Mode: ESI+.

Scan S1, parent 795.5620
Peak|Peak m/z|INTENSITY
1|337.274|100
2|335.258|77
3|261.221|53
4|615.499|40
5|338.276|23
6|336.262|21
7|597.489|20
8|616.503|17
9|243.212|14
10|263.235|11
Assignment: Losses from the precursor: C6H12O6 to 615.499. It comes off at 577 s.

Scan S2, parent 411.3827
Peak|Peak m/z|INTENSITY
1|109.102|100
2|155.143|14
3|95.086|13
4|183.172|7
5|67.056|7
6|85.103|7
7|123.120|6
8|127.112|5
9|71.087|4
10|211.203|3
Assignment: Ion formula probably C26H51O3+. Likely class: Fatty Acyls. It comes off at 589 s.

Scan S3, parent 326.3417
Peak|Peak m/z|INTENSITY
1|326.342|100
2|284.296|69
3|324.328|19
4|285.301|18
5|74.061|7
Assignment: Losses from the precursor: C3H6 to 284.296. Ion C21H44NO+, likely [M+H]+ of C21H43NO; structure open. It comes off at 591 s.

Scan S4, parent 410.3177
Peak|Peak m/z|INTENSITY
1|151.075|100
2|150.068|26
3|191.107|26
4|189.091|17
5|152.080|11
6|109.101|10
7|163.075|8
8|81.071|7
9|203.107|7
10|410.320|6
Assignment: By mass alone: 109.101 C8H13+. It comes off at 594 s.

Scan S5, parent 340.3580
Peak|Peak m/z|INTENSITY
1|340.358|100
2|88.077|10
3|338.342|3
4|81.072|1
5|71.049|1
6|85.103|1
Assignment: The ion is C22H46NO+. This scan alone may not settle the call. It comes off at 602 s.

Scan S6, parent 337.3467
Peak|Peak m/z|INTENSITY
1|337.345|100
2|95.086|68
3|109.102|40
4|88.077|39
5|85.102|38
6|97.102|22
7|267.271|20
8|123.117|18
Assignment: Ion formula probably C23H45O+. This scan alone may not settle the call. It comes off at 604 s.

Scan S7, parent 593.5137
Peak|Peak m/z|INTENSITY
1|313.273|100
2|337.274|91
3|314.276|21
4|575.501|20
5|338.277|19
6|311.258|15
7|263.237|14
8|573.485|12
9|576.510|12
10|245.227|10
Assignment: Ion formula probably C37H69O5+. It comes off at 612 s.

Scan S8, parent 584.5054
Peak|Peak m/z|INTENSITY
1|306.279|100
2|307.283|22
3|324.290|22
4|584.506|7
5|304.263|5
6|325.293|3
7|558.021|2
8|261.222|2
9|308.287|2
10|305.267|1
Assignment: Ion C38H66NO3+, likely [M+H]+ of C38H65NO3; structure open. It comes off at 612 s.
Candidates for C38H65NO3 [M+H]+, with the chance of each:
  11% CCC=CCC=CCC=CCCCCCCCC(=O)NCCOC(=O)CCCCCCCC=CCC=CCCCCC (in silico)
  89% not listed

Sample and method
Source given for the study: food metagenome
Acquired on: maXis
Method: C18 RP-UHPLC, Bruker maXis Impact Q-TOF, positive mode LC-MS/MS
Extract: ethanol
Material: food and beverage
Data set: Global Foodomics dataset 3500
